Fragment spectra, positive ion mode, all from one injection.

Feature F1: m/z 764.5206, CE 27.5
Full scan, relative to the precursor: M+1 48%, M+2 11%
# weak (0-15%)
109.1012 [C8H13+]; 81.0699 [C6H9+]; 57.0702 [C4H9+]; 71.0856 [C5H11+]; 83.0855 [C6H11+]; 85.1011 [C6H13+]; 97.1012 [C7H13+]; 239.2366 [C16H31O+]; 67.0544 [C5H7+]; 69.0700 [C5H9+]; 265.2522 [C18H33O+]
# medium (15-50%)
95.0855 [C7H11+]; 625.5097
# strong (50-100%)
577.5183 [C37H69O4+]
Result: Best ion formula, uncertain: C43H75NO8P+. Retention time: 16.9 min.

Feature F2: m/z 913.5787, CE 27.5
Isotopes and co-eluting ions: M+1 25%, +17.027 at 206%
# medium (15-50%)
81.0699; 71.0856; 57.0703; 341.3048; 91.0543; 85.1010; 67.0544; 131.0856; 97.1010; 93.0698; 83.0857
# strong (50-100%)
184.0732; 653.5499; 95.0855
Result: Fragments with one fitting formula: 131.0856 C10H11+, 97.1010 C7H13+, 95.0855 C7H11+, 93.0698 C7H9+, 91.0543 C7H7+, 85.1010 C6H13+, 83.0857 C6H11+, 81.0699 C6H9+, 71.0856 C5H11+, 67.0544 C5H7+, 57.0703 C4H9+. Often a marker: 91.0543 (benzyl or tropylium); isomers are possible. Retention time: 16.9 min.

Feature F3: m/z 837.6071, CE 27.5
# weak (0-15%)
67.0544 [C5H7+]; 91.0542 [C7H7+]; 131.0854 [C10H11+]; 93.0698 [C7H9+]; 109.1012 [C8H13+]
# medium (15-50%)
652.5376; 185.0767; 95.0855 [C7H11+]; 81.0699 [C6H9+]; 186.0775; 57.0703 [C4H9+]; 71.0856 [C5H11+]; 653.5478
# strong (50-100%)
184.0732
Result: Best ion formula, uncertain: C47H86N2O8P+. This ion alone may not settle the call. The spectrum may be mixed. Retention time: 17.0 min.

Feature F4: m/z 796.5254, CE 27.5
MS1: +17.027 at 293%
# weak (0-15%)
185.0763; 186.0776; 737.4481 [C39H71KO8P+]; 575.5000; 187.0803; 81.0700
# medium (15-50%)
162.9555 [C2H5KO4P+]; 86.0964 [C5H12N+]
# strong (50-100%)
184.0731
Result: Likely the lipid PC 34:2 (C42H80NO8P, [M+K]+). This ion alone may not settle the call. Retention time: 16.9 min.

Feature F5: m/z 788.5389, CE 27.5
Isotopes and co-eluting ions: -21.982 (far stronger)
# weak (0-15%)
187.0809; 86.0963 [C5H12N+]; 95.0855 [C7H11+]; 265.2527 [C18H33O+]; 83.0854; 81.0699; 97.1011; 121.1009; 135.1167; 69.0699
# medium (15-50%)
185.0767; 186.0776; 603.5336 [C39H71O4+]
# strong (50-100%)
184.0732
Result: Likely the lipid PS 36:2 (C42H78NO10P, [M+H]+). Retention time: 17.0 min.

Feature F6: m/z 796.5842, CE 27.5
# weak (0-15%)
162.9554; 86.0964 [C5H12N+]; 737.4533; 185.0764; 124.9997
# strong (50-100%)
184.0732
Result: Best ion formula, uncertain: C45H83NO8P+. Likely class: Glycerophospholipids. Retention time: 17.0 min.

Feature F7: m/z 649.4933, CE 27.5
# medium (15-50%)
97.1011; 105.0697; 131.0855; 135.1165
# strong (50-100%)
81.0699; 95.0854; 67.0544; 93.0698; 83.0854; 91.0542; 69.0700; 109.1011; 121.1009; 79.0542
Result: Formula candidates: C41H65N2O4+ (100% of fragment height). Fragments with one fitting formula: 135.1165 C10H15+, 131.0855 C10H11+, 121.1009 C9H13+, 109.1011 C8H13+, 105.0697 C8H9+, 97.1011 C7H13+, 95.0854 C7H11+, 93.0698 C7H9+, 91.0542 C7H7+, 83.0854 C6H11+, 81.0699 C6H9+, 79.0542 C6H7+, 69.0700 C5H9+, 67.0544 C5H7+. Often a marker: 91.0542 (benzyl or tropylium); isomers are possible. The spectrum may be mixed. Retention time: 17.0 min.

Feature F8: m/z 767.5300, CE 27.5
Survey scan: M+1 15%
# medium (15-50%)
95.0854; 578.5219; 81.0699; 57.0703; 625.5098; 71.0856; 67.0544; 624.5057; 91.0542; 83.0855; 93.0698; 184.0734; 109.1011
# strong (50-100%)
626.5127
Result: Precursor loses C2H8NO4P to 626.5127. Fragments with one fitting formula: 109.1011 C8H13+, 95.0854 C7H11+, 93.0698 C7H9+, 91.0542 C7H7+, 83.0855 C6H11+, 81.0699 C6H9+, 71.0856 C5H11+, 67.0544 C5H7+, 57.0703 C4H9+. Often a marker: 91.0542 (benzyl or tropylium); isomers are possible. Retention time: 16.9 min.

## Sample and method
MS platform: Thermo Q Exactive Orbitrap
Study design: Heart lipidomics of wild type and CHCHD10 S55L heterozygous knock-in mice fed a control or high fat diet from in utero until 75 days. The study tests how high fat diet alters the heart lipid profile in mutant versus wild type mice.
Run type: pooled QC
Method: positive mode
This injection: sample source: Heart; treatment: High Fat Diet; material: Heart
Data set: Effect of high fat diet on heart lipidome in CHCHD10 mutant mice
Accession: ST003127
